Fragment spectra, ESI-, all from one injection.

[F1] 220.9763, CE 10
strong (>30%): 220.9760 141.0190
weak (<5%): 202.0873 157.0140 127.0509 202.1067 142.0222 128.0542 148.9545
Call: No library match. Ranked ion formulas (unconfirmed): C6H5O7S- (score 0.84, explains 48%). The first would be C6H6O7S as [M-H]-. Assuming C6H5O7S-: fragments: 157.0140 C6H5O5-, 141.0190 C6H5O4-. Precursor loses SO3 to 141.0190.

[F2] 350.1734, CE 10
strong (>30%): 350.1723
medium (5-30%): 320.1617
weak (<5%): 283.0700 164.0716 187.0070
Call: C17H24N3O5-; most likely C17H25N3O5 as [M-H]-. No structure assigned. Confidence 0.84.
Possible structures for C17H25N3O5 [M-H]- (probability): 0.29 Phe-Ser-Val, CC(C)C(NC(=O)C(CO)NC(=O)C(N)Cc1ccccc1)C(=O)O | 0.11 Val-Ser-Phe, CC(C)C(N)C(=O)NC(CO)C(=O)NC(Cc1ccccc1)C(=O)O | 0.04 Ser-Val-Phe, CC(C)C(NC(=O)C(N)CO)C(=O)NC(Cc1ccccc1)C(=O)O | 0.03 Phe-Val-Ser, CC(C)C(NC(=O)C(N)Cc1ccccc1)C(=O)NC(CO)C(=O)O | 0.53 something else
Peak formulas, by exact mass: 350.1723 C17H24N3O5- (precursor) | 320.1617 C16H22N3O4- (loss of CH2O) | 164.0716 C9H10NO2- (loss of C8H14N2O3)

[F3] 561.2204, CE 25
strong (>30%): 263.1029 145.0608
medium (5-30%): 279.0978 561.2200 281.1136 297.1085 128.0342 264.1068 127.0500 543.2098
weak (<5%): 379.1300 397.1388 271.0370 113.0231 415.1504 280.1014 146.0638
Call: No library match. Ranked ion formulas (unconfirmed): C26H33N4O10- (score 0.19, explains 89%). Small ions: 145.0608 C5H9N2O3-.

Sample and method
Species named by the depositors: Homo sapiens
Study: Recurrent unidentified spectra of human urine (consensus spectra)
